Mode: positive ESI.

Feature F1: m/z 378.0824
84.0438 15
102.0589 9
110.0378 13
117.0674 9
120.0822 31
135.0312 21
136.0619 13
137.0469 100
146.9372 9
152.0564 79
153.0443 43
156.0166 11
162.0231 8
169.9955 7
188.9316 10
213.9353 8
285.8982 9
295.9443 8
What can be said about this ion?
By mass alone: 120.0822 C8H10N+. Often a marker: 120.0822 (phenylalanine immonium); isomers are possible. Eluted at 0.9 min.

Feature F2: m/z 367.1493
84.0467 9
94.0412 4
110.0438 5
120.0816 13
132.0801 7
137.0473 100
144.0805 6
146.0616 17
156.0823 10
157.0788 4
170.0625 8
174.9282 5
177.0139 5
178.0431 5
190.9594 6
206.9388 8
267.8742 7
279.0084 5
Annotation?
Tentative composition C17H23N2O7+. This spectrum alone may not be enough to confirm it. Eluted at 1.0 min.
Assigned peaks: 170.0625 = C11H8NO+ (C6H15NO6 lost); 157.0788 = C10H9N2+; 156.0823 = C11H10N+; 146.0616 = C9H8NO+; 137.0473 = C4H9O5+; 120.0816 = C8H10N+; 84.0467 = C4H6NO+

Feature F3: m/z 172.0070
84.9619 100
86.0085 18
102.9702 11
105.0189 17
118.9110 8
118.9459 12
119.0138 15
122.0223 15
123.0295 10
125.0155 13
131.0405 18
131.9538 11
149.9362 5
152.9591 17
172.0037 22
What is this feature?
Precursor loses C3H2O3 to 86.0085. Eluted at 1.9 min.

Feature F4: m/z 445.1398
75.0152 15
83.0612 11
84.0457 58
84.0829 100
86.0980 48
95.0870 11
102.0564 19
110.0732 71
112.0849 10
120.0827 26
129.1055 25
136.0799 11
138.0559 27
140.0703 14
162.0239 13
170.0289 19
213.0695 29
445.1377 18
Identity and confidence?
By mass alone: 120.0827 C8H10N+, 102.0564 C4H8NO2+, 95.0870 C7H11+, 86.0980 C5H12N+, 84.0829 C5H10N+, 84.0457 C4H6NO+. Often a marker: 120.0827 (phenylalanine immonium), 86.0980 (leucine or isoleucine immonium), 84.0829 (lysine or pipecolate immonium); isomers are possible. Eluted at 2.4 min.

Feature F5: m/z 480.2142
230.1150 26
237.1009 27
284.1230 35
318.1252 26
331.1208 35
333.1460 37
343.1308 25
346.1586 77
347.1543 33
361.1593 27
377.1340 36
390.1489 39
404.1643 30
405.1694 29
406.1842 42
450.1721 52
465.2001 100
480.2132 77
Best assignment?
Unassigned. Eluted at 3.2 min.

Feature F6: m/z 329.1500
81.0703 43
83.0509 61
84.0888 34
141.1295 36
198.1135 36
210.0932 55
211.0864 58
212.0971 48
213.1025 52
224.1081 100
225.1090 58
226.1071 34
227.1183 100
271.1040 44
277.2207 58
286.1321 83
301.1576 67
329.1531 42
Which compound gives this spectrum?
Ion C18H21N2O4+, likely [M+H]+ of C18H20N2O4; structure open. Eluted at 3.2 min.
Assigned peaks: 329.1531 = C18H21N2O4+ (precursor); 301.1576 = C17H21N2O3+ (CO lost); 227.1183 = C14H15N2O+ (C4H6O3 lost); 224.1081 = C15H14NO+ (C3H7NO3 lost); 213.1025 = C13H13N2O+ (C5H8O3 lost); 210.0932 = C14H12NO+ (C4H9NO3 lost); 198.1135 = C10H16NO3+ (C8H5NO lost); 83.0509 = C5H7O+; 81.0703 = C6H9+

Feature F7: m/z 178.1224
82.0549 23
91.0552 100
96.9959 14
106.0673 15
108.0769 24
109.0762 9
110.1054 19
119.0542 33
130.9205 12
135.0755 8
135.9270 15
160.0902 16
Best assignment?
Ion C11H16NO+, likely [M+H]+ of C11H15NO; structure open. Eluted at 4.4 min.

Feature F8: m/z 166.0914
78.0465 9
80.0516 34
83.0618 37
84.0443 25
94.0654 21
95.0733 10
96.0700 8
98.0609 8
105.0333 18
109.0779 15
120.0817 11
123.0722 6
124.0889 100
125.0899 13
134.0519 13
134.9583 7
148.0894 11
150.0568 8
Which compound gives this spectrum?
Unassigned. Eluted at 5.0 min.

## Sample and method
Species: Mus musculus
Mass spectrometer: maXis
Material: heart tissue
Health: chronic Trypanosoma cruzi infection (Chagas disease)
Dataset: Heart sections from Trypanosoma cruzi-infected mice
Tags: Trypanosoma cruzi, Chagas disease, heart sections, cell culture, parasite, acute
